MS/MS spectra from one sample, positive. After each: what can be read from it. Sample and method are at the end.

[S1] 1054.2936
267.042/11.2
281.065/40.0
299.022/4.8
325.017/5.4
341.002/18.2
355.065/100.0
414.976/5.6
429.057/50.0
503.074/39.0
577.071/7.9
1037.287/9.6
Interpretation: Likely siloxane background ion. This scan alone may not settle the call. (p = 0.93). Retention time: 1501 s.

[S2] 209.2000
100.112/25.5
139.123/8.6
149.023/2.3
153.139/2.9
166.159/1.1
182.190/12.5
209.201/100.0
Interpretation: C13H25N2+; most likely C13H24N2 as [M+H]+. No structure assigned. (p = 0.82). Retention time: 1680 s.
Fragment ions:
- 100.112 C6H14N+
- 139.123 C8H15N2+ (loss of C5H10)
- 153.139 C9H17N2+ (loss of C4H8)
- 166.159 C11H20N+ (loss of C2H5N)
- 182.190 C12H24N+ (loss of HCN)
- 209.201 C13H25N2+ precursor

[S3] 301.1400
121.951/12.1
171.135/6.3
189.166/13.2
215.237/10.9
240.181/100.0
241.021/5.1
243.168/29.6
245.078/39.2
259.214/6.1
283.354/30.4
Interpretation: Ion formula probably C16H22NaO4+. Another ion of the same compound would help confirm this. Retention time: 1653 s.

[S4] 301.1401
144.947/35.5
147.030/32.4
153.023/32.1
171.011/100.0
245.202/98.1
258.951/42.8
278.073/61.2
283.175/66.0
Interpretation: Composition C16H22NaO4+; not identified further. Another ion of the same compound would help confirm this. Retention time: 1541 s.

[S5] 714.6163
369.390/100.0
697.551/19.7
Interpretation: Ion formula probably C49H80NO2+. This scan alone may not settle the call. Much of the strong signal is not assigned to this ion. Retention time: 1668 s.

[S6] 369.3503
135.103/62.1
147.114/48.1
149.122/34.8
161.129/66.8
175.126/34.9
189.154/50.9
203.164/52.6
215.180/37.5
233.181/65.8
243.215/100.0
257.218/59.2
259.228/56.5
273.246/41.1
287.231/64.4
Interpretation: Composition C27H45+; not identified further. This scan alone may not settle the call. Much of the strong signal is not assigned to this ion. Retention time: 1654 s.

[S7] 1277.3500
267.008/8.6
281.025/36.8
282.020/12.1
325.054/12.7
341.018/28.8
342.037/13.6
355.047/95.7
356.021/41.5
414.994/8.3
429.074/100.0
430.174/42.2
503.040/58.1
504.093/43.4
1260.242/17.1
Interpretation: Likely siloxane background ion. This scan alone may not settle the call. (p = 0.93). Retention time: 1564 s.

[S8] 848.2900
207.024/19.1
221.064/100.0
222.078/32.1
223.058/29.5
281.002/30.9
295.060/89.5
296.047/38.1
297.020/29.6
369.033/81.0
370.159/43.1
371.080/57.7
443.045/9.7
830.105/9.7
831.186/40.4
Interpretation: Likely siloxane background ion. This scan alone may not settle the call. (p = 0.93). Retention time: 1469 s.

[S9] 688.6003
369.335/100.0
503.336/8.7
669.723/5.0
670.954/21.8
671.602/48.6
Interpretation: Ion formula probably C47H78NO2+. This scan alone may not settle the call. Retention time: 1658 s.

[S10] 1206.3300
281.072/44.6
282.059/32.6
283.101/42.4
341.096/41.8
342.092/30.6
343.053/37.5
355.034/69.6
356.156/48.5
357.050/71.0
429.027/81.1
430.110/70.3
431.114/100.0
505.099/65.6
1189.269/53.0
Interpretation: Likely siloxane background ion. This scan alone may not settle the call. (p = 0.93). Retention time: 1554 s.

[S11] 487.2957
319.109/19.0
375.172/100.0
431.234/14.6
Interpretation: [M+H]+ of C29H43O4P; best candidate, uncertain: CC(C)(C)c1cc2c(c(C(C)(C)C)c1)OP(=O)(O)Oc1c(cc(C(C)(C)C)cc1C(C)(C)C)C2. Likely class: Organic phosphoric acids and derivatives. (p = 0.54). Retention time: 1629 s.
Fragment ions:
- 319.109 C17H20O4P+
- 375.172 C21H28O4P+
- 431.234 C25H36O4P+ (loss of C4H8)
Chance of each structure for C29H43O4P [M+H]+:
- CC(C)(C)c1cc2c(c(C(C)(C)C)c1)OP(=O)(O)Oc1c(cc(C(C)(C)C)cc1C(C)(C)C)C2 0.54
- CC(C)(C)c1ccc2c(C(C)(C)C)c1Cc1c(C(C)(C)C)ccc(c1C(C)(C)C)OP(=O)(O)O2 0.04
- COP1(=O)Oc2c(cc(C(C)(C)C)cc2C(C)(C)C)-c2cc(C(C)(C)C)cc(C(C)(C)C)c2O1 0.04
- CC(C)(C)c1cc2c(c(C(C)(C)C)c1)Cc1c(cc(C(C)(C)C)cc1C(C)(C)C)OP(=O)(O)O2 0.04
- not listed 0.34

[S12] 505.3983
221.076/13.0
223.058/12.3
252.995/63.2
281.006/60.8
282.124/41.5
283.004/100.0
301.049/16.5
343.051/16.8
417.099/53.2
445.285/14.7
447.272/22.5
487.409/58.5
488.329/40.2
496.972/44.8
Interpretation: Ion formula probably C30H53N2O4+. This scan alone may not settle the call. Much of the strong signal is not assigned to this ion. Retention time: 1648 s.

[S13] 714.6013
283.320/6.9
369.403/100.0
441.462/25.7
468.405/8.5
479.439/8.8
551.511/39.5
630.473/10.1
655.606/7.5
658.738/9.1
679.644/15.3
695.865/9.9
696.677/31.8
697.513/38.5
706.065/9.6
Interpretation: Ion formula probably C45H80NO5+. This scan alone may not settle the call. Retention time: 1610 s.

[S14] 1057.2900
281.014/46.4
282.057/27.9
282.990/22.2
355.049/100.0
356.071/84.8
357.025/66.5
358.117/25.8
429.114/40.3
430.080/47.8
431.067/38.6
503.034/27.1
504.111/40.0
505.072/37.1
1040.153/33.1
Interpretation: Likely siloxane background ion. This scan alone may not settle the call. (p = 0.93). Retention time: 1501 s.

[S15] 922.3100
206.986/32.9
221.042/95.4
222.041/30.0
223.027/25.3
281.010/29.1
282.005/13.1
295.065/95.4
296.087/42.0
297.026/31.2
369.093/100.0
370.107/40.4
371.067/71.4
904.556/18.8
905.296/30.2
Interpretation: Likely siloxane background ion. This scan alone may not settle the call. (p = 0.93). Retention time: 1498 s.

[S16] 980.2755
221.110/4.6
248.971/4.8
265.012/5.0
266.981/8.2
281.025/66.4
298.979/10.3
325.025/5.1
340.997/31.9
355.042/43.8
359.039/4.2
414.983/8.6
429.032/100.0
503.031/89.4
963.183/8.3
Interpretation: Likely siloxane background ion. This scan alone may not settle the call. (p = 0.93). Retention time: 1482 s.

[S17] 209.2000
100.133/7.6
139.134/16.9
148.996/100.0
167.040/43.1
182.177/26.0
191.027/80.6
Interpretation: Ion formula probably C13H25N2+. This scan alone may not settle the call. Much of the strong signal is not assigned to this ion. Retention time: 1644 s.

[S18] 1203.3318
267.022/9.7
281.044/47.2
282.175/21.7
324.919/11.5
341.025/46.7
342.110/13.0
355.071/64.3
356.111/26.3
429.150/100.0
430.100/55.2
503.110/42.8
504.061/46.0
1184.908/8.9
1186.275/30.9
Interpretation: Likely siloxane background ion. This scan alone may not settle the call. (p = 0.93). Retention time: 1553 s.

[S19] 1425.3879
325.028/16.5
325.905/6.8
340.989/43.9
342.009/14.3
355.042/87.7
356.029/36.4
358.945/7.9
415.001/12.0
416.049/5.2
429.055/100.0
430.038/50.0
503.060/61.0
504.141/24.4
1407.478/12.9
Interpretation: Likely siloxane background ion. This scan alone may not settle the call. (p = 0.93). Retention time: 1598 s.

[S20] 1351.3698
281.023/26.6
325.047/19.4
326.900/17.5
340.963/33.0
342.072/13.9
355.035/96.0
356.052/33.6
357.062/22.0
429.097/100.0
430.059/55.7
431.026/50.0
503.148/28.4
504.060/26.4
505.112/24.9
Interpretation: Likely siloxane background ion. This scan alone may not settle the call. (p = 0.93). Retention time: 1588 s.

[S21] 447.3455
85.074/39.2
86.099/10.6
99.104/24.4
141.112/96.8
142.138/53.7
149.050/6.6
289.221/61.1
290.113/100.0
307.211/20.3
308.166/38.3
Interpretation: Ion formula probably C28H47O4+. This scan alone may not settle the call. Much of the strong signal is not assigned to this ion. Retention time: 1685 s.

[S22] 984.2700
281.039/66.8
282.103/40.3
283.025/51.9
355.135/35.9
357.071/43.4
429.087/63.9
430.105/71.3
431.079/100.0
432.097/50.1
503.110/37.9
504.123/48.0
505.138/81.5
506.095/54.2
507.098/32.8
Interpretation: Likely siloxane background ion. This scan alone may not settle the call. (p = 0.93). Retention time: 1475 s.

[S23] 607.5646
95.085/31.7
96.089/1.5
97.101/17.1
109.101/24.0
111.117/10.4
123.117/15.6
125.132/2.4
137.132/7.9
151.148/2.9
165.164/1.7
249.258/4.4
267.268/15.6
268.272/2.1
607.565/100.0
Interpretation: Composition C39H75O4+; not identified further. Likely class: Glycerolipids. (p = 1.00). Retention time: 1496 s.
Fragment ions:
- 95.085 C7H11+
- 97.101 C7H13+
- 109.101 C8H13+
- 111.117 C8H15+
- 123.117 C9H15+
- 125.132 C9H17+
- 137.132 C10H17+
- 151.148 C11H19+
- 165.164 C12H21+
- 249.258 C18H33+
- 267.268 C18H35O+
- 607.565 C39H75O4+ precursor

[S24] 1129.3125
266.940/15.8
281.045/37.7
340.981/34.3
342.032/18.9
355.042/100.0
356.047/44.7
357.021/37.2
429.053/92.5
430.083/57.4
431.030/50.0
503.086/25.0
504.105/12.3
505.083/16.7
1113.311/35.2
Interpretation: Likely siloxane background ion. This scan alone may not settle the call. (p = 0.93). Retention time: 1524 s.

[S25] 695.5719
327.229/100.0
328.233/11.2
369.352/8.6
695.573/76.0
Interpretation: Probably CE 20:4, C47H76O2, as [M+Na]+. (p = 0.80). Retention time: 1683 s.
Fragment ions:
- 327.229 C20H32NaO2+
- 695.573 C47H76NaO2+ precursor

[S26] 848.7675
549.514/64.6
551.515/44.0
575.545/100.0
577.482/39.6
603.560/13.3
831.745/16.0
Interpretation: Ion formula probably C53H102NO6+. (p = 0.79). Retention time: 1657 s.
Fragment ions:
- 575.545 C38H71O3+
- 577.482 C36H65O5+
- 831.745 C53H99O6+ (loss of NH3)

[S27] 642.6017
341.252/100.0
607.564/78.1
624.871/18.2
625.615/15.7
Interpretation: Ion formula probably C39H80NO5+. Retention time: 1500 s.

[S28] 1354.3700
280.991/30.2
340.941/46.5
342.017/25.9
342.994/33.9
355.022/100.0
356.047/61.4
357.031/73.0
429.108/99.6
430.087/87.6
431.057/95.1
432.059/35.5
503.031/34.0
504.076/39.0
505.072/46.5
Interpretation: Likely siloxane background ion. This scan alone may not settle the call. (p = 0.93). Retention time: 1582 s.

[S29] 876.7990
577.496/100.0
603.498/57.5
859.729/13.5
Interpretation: Ion formula probably C55H106NO6+. This scan alone may not settle the call. Much of the strong signal is not assigned to this ion. Retention time: 1685 s.

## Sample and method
Organism: Homo sapiens
Mass spectrometer: LTQ Velos ETD
Run details: method: LC-MS/MS lipidomics, positive mode; clinical group: reference population, no known metabolic disease; material: cerebrospinal fluid
Project: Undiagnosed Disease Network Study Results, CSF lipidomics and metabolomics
